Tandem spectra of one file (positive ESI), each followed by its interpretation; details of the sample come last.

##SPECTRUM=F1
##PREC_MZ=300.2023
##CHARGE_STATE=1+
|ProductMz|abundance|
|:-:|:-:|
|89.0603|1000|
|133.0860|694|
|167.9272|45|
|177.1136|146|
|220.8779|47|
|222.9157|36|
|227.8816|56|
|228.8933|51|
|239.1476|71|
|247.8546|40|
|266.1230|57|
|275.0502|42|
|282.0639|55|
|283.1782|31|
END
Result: Tentatively Hexaethylene glycol, OCCOCCOCCOCCOCCOCCO (C12H26O7, [M+NH4]+). Another ion of the same compound would help confirm this. Elutes at 6.3 min.
Assigned peaks: 133.0860: C6H13O3+ (C6H17NO4 lost) | 89.0603: C4H9O2+

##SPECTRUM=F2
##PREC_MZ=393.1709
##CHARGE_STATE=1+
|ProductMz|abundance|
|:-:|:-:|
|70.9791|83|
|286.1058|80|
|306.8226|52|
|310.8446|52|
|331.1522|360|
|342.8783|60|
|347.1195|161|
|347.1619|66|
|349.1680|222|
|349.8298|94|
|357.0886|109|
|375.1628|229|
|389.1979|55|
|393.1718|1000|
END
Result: Formula candidates: C16H29N2O7S+ (score 0.24, explains 54%). Elutes at 6.4 min.

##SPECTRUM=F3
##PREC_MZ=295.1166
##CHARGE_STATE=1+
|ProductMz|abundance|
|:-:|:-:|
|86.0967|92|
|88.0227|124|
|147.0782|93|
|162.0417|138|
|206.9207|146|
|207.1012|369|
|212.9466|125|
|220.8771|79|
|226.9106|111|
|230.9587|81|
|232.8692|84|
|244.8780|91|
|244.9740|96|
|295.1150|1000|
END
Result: No confident match or formula. Elutes at 6.4 min.

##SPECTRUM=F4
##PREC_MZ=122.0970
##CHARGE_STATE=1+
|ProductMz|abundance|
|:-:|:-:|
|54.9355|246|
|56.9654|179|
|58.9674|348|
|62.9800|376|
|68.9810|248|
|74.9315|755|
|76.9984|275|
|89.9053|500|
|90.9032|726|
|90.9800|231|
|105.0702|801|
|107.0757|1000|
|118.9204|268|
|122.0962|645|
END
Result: Ion formula probably C8H12N+. Much of the strong signal is not assigned to this ion. Elutes at 6.5 min.

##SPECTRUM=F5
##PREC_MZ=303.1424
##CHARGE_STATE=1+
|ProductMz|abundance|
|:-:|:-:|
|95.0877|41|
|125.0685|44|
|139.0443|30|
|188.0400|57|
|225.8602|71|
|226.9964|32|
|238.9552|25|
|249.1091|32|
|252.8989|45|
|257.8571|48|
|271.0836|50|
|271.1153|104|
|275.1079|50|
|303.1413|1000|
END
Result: Losses from the precursor: CH4O to 271.1153, 3 H2O to 249.1091. Elutes at 6.6 min.

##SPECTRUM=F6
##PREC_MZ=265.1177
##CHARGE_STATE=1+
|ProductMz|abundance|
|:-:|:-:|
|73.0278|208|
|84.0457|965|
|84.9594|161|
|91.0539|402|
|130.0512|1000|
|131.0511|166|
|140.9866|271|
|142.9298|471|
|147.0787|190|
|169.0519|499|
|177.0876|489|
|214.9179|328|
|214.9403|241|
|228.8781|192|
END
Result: Tentatively Phenylacetylglutamine, NC(=O)CCC(NC(=O)Cc1ccccc1)C(=O)O (C13H16N2O4, [M+H]+). Likely class: Carboxylic acids and derivatives. Elutes at 6.6 min.
Assigned peaks: 177.0876: C6H13N2O4+ (C7H4 lost) | 131.0511: C9H7O+ (C4H10N2O3 lost) | 130.0512: C5H8NO3+ (C8H9NO lost) | 91.0539: C7H7+ (C6H10N2O4 lost) | 84.0457: C4H6NO+ (C9H11NO3 lost) | 73.0278: C3H5O2+ (C10H12N2O2 lost)
Possible structures for C13H16N2O4 [M+H]+ (probability): Phenylacetylglutamine, NC(=O)CCC(NC(=O)Cc1ccccc1)C(=O)O 56% | none of these 44%

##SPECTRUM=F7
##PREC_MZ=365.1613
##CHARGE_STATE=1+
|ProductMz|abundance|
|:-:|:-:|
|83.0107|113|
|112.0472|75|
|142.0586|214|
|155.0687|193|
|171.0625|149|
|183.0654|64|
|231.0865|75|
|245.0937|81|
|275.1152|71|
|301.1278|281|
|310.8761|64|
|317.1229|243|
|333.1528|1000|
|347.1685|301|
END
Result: Ion formula probably C19H25O7+. This spectrum alone may not be enough to confirm it. Elutes at 6.9 min.

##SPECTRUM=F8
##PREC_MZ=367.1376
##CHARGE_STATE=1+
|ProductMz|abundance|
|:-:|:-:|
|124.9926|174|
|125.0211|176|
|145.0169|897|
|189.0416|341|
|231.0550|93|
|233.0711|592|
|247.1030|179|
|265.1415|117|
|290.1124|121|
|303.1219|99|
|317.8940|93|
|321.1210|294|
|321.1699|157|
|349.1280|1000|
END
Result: Ion formula probably C18H23O8+. This spectrum alone may not be enough to confirm it. Much of the strong signal is not assigned to this ion. Elutes at 7.0 min.

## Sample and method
Species: Mus musculus
MS platform: 6545 Q-TOF LC/MS
This injection: health: ARDS model; treatment: LPS ARDS plus IL10 engineered EVs; extract: chloroform-methanol-water (1:3:1); material: bronchoalveolar lavage fluid; latitude and longitude as deposited: 40.00 N, 83.02 W
Study: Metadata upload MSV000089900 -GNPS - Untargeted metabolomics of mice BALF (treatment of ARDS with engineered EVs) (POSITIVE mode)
